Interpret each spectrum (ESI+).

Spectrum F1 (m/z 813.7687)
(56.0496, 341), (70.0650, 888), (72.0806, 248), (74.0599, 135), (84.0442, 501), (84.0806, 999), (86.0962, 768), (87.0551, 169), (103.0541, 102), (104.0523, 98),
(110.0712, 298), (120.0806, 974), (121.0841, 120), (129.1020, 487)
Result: By mass alone: 110.0712 C5H8N3+, 103.0541 C8H7+, 87.0551 C3H7N2O+, 86.0962 C5H12N+, 84.0806 C5H10N+, 84.0442 C4H6NO+, 74.0599 C3H8NO+, 72.0806 C4H10N+, 70.0650 C4H8N+, 56.0496 C3H6N+. Often a marker: 110.0712 (histidine immonium), 86.0962 (leucine or isoleucine immonium), 84.0806 (lysine or pipecolate immonium); isomers are possible. No formula scored well. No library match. It comes off at 4.7 min.

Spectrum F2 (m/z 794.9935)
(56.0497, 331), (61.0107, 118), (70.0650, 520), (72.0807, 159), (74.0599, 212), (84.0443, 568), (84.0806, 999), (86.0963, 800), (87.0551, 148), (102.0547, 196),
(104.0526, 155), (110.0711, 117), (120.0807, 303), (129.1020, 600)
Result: By mass alone: 110.0711 C5H8N3+, 102.0547 C4H8NO2+, 87.0551 C3H7N2O+, 86.0963 C5H12N+, 84.0806 C5H10N+, 84.0443 C4H6NO+, 74.0599 C3H8NO+, 72.0807 C4H10N+, 70.0650 C4H8N+, 56.0497 C3H6N+. Often a marker: 86.0963 (leucine or isoleucine immonium), 84.0806 (lysine or pipecolate immonium), 84.0443 (glutamate or glutamine fragment); isomers are possible. No formula scored well. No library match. It comes off at 4.8 min.

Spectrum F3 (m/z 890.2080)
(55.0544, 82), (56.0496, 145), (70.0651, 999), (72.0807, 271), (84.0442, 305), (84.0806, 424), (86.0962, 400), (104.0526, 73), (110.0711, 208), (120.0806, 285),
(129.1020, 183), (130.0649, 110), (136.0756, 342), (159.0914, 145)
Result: By mass alone: 159.0914 C10H11N2+, 130.0649 C9H8N+, 110.0711 C5H8N3+, 86.0962 C5H12N+, 84.0806 C5H10N+, 84.0442 C4H6NO+, 72.0807 C4H10N+, 70.0651 C4H8N+, 56.0496 C3H6N+, 55.0544 C4H7+. Often a marker: 110.0711 (histidine immonium), 86.0962 (leucine or isoleucine immonium), 84.0806 (lysine or pipecolate immonium); isomers are possible. No formula scored well. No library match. It comes off at 4.6 min.

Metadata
Species: Mus musculus
Mass spectrometer: Q Exactive
Preparation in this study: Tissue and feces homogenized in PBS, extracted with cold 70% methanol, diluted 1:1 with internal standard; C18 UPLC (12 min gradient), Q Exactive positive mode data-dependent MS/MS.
Run details: material: liver; extract: 70% methanol
Data set: BAAT knockout mouse metabolome
Accession: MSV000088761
